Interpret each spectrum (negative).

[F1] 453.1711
453.172 = 29% C21H29N2O7S- precursor; 427.309 = 3%; 373.214 = 100% C21H29N2O4-; 329.224 = 10% C20H29N2O2-; 244.157 = 23% C15H20N2O-•;
241.204 = 3%; 203.083 = 68% C11H11N2O2-; 186.148 = 6%; 161.024 = 9% C9H5O3-
C21H29N2O7S-; most likely C21H30N2O7S as [M-H]-. No structure assigned. Observed at 4.3 min. Collision energy 30.
Structure candidates for C21H30N2O7S [M-H]-, most likely first: 0.13 O=C(CCCCCCCCCOS(=O)(=O)O)NC(Cc1c[nH]c2ccccc12)C(=O)O (in silico); 0.05 CC(CCCCCCCC(=O)NC(Cc1c[nH]c2ccccc12)C(=O)O)OS(=O)(=O)O (in silico); 0.82 none of these

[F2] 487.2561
323.076 = 4%; 179.035 = 6% C9H7O4-; 163.077 = 4%; 161.095 = 4%; 161.024 = 100% C9H5O3-;
148.052 = 2%; 135.045 = 7% C8H7O2-; 134.037 = 2%; 133.029 = 11% C8H5O2-
Tentative composition C24H39O10-. The spectrum may be mixed. Observed at 4.3 min. Collision energy 30.

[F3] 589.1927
545.206 = 15%; 221.048 = 8%; 203.139 = 4%; 203.036 = 13% C11H7O4-; 179.035 = 26% C9H7O4-;
177.058 = 5%; 161.024 = 100% C9H5O3-; 135.045 = 5% C8H7O2-; 133.029 = 5% C8H5O2-
C29H33O13-; most likely C29H34O13 as [M-H]-. No structure assigned. Observed at 4.3 min. Collision energy 30.

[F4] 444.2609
444.261 = 25% C22H38NO8- precursor; 400.272 = 22% C21H38NO6-; 329.234 = 100% C18H33O5-; 228.162 = 20%; 211.134 = 29% C12H19O3-;
210.150 = 67% C12H20NO2-; 152.105 = 10%; 115.003 = 29% C4H3O4-
C22H38NO8-; most likely C22H39NO8 as [M-H]-. No structure assigned. Class: Carboxylic acids and derivatives. Observed at 4.3 min. Collision energy 30.

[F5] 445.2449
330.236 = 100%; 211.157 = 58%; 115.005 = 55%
Tentative composition C22H37O9-. This ion alone may not settle the call. Much of the strong signal is not assigned to this ion. Observed at 4.3 min. Collision energy 30.

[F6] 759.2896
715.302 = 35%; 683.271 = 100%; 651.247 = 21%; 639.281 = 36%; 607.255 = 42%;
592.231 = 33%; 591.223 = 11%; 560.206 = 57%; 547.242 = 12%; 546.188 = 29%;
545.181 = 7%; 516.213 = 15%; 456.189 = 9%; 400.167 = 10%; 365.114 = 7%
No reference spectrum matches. Formula candidates: C39H43N4O12- (score 0.09, explains 100%). Observed at 4.3 min. Collision energy 30.

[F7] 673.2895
673.286 = 19% C36H41N4O9- precursor; 641.261 = 51% C35H37N4O8-; 609.235 = 39% C34H33N4O7-; 597.229 = 6%; 565.248 = 100% C35H35NO6-•;
550.219 = 20% C29H32N3O8-; 523.240 = 10% C24H35N4O9-; 522.023 = 6%; 518.194 = 58%; 511.219 = 9% C26H31N4O7-;
504.179 = 35% C27H26N3O7-; 503.171 = 20% C29H27O8-; 474.206 = 21% C32H28NO3-; 460.189 = 5%; 400.167 = 24% C24H22N3O3-;
323.103 = 13% C18H15N2O4-; 293.130 = 13% C18H17N2O2-; 285.129 = 12%
C36H41N4O9-; most likely C36H42N4O9 as [M-H]-. No structure assigned. Class: Tetrapyrroles and derivatives. Observed at 4.3 min. Collision energy 30.

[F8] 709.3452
547.313 = 100% C27H47O11-; 373.259 = 39% C20H37O6-; 173.046 = 37% C7H9O5-
Tentative composition C36H53O14-. Observed at 4.4 min. Collision energy 30.

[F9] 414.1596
334.202 = 100% C19H28NO4-; 186.150 = 16% C10H20NO2-; 168.137 = 11%; 164.072 = 67% C9H10NO2-; 147.044 = 13% C9H7O2-
Tentative composition C19H28NO7S-. Class: Carboxylic acids and derivatives. Observed at 4.4 min. Collision energy 30.

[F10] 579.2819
579.279 = 57% C30H43O11- precursor; 535.218 = 20% C27H35O11-; 179.034 = 28% C9H7O4-; 162.025 = 6%; 161.024 = 100% C9H5O3-;
135.044 = 8% C8H7O2-; 133.029 = 5% C8H5O2-
[M-H]- of C30H44O11; a weak lead is CC(C)C1(O)CCC2(C)C(OC3OC(COC(=O)C=Cc4ccc(O)c(O)c4)C(O)C(O)C3O)CCC(C)(O)C2C1 or something close to it. Class: Prenol lipids. Observed at 4.4 min. Collision energy 30.
Structure candidates for C30H44O11 [M-H]-, most likely first: 0.32 CC(C)C1(O)CCC2(C)C(OC3OC(COC(=O)C=Cc4ccc(O)c(O)c4)C(O)C(O)C3O)CCC(C)(O)C2C1; 0.04 CC(C)C1CCC2(C)C(O)CCC(C)(O)C2C1OC1OC(COC(=O)C=Cc2ccc(O)c(O)c2)C(O)C(O)C1O (in silico); 0.64 none of these

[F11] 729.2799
685.294 = 14%; 653.262 = 100% C36H37N4O8-; 609.270 = 33%; 562.219 = 40%; 531.201 = 32%;
530.195 = 30%; 502.198 = 15% C28H28N3O6-; 490.205 = 19%; 486.198 = 15%; 426.182 = 24% C26H24N3O3-
Tentative composition C38H41N4O11-. Observed at 4.4 min. Collision energy 30.

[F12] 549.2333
387.202 = 28% C19H31O8-; 213.149 = 32% C12H21O3-; 173.045 = 100% C7H9O5-; 161.025 = 21% C9H5O3-
Tentative composition C28H37O11-. Observed at 4.4 min. Collision energy 30.

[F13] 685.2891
653.262 = 100% C36H37N4O8-; 531.202 = 51% C31H31O8-; 530.198 = 70% C34H28NO5-; 486.206 = 26% C33H28NO3-; 441.248 = 24%;
201.017 = 52%
C37H41N4O9-; most likely C37H42N4O9 as [M-H]-. No structure assigned. Class: Tetrapyrroles and derivatives. This scan alone may not settle the call. Observed at 4.4 min. Collision energy 30.
Structure candidates for C37H42N4O9 [M-H]-, most likely first: 0.14 C=CC1=C(C)C(Cc2[nH]c(C3c4[nH]c(Cc5[nH]c(C=O)c(C)c5CCOC(C)=O)c(C)c4C(=O)C3C(=O)OC)c(CCC(=O)O)c2C)NC1=O (in silico); 0.86 none of these

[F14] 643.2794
612.621 = 15%; 611.251 = 100% C34H35N4O7-; 599.249 = 23% C33H35N4O7-; 567.264 = 53%; 520.212 = 63% C33H30NO5-;
489.189 = 46% C29H29O7-; 488.183 = 80% C27H26N3O6-; 444.192 = 31% C26H26N3O4-; 402.182 = 42% C24H24N3O3-; 324.703 = 10%
C35H39N4O8-; most likely C35H40N4O8 as [M-H]-. No structure assigned. Class: Tetrapyrroles and derivatives. Observed at 4.4 min. Collision energy 30.
Structure candidates for C35H40N4O8 [M-H]-, most likely first: 0.30 C=CC1=C(C)C(Cc2[nH]c(C3c4[nH]c(Cc5[nH]c(C=O)c(C)c5CCO)c(C)c4C(=O)C3C(=O)OC)c(CCC(=O)O)c2C)NC1=O; 0.70 none of these

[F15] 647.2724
603.282 = 100% C32H43O11-; 401.698 = 5%; 161.024 = 44% C9H5O3-
Tentative composition C33H43O13-. This scan alone may not settle the call. Observed at 4.4 min. Collision energy 30.

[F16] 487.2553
161.024 = 100% C9H5O3-; 135.043 = 25%
Tentative composition C24H39O10-. This ion alone may not settle the call. Observed at 4.5 min. Collision energy 30.

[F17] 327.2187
229.144 = 50% C12H21O4-; 211.134 = 100% C12H19O3-; 183.137 = 37%; 171.102 = 50% C9H15O3-
Tentatively the lipid FA 18:2;O3 (C18H32O5, [M-H]-). Observed at 4.5 min. Collision energy 30.

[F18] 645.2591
601.266 = 100% C32H41O11-; 179.034 = 9% C9H7O4-; 161.023 = 41%
Tentative composition C33H41O13-. Observed at 4.5 min. Collision energy 30.

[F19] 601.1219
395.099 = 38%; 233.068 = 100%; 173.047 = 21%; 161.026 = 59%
Composition C28H25O15-; not identified further. This scan alone may not settle the call. Observed at 4.6 min. Collision energy 30.

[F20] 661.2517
617.261 = 100% C32H41O12-; 603.281 = 18%; 161.024 = 29% C9H5O3-
Tentative composition C33H41O14-. Observed at 4.6 min. Collision energy 30.

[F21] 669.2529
601.259 = 12%; 583.254 = 21%; 507.334 = 58%; 463.261 = 15%; 243.027 = 17% C11H8NaO5-;
201.017 = 100% C9H6NaO4-; 161.025 = 26%
Tentative composition C33H42NaO13-. This ion alone may not settle the call. Observed at 4.6 min. Collision energy 30.

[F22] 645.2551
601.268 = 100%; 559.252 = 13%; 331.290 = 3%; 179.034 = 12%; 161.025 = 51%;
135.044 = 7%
Tentative composition C33H41O13-. Observed at 4.7 min. Collision energy 30.

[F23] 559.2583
559.257 = 52% C30H39O10- precursor; 179.034 = 29% C9H7O4-; 161.023 = 100% C9H5O3-
Tentative composition C30H39O10-. Observed at 4.7 min. Collision energy 30.

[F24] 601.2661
601.267 = 100% C32H41O11- precursor; 505.433 = 6%; 395.098 = 20% C18H19O10-; 233.067 = 83% C9H13O7-; 173.046 = 20% C7H9O5-;
161.024 = 78% C9H5O3-
Tentative composition C32H41O11-. This ion alone may not settle the call. Observed at 4.7 min. Collision energy 30.

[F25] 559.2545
559.256 = 67% C30H39O10- precursor; 179.034 = 13% C9H7O4-; 161.024 = 100% C9H5O3-
Tentative composition C30H39O10-. Observed at 4.7 min. Collision energy 30.

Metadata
Sample origin: Ipomoea batatas
Acquired on: Shimadzu LCMS-9030
Preparation in this study: Leaves ground in liquid nitrogen, extracted with 80% ice-cold methanol, sonicated, centrifuged, filtered (0.22 µm). Reversed-phase C18 UHPLC, Shimadzu LCMS-9030 qTOF, negative mode.
Study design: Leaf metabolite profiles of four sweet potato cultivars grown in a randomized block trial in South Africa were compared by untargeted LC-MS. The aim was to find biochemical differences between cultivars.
Sample metadata: extract: 80% methanol; strain: Jane; material: leaves; method: reversed-phase C18, negative mode, Shimadzu LCMS-9030 qTOF
Title: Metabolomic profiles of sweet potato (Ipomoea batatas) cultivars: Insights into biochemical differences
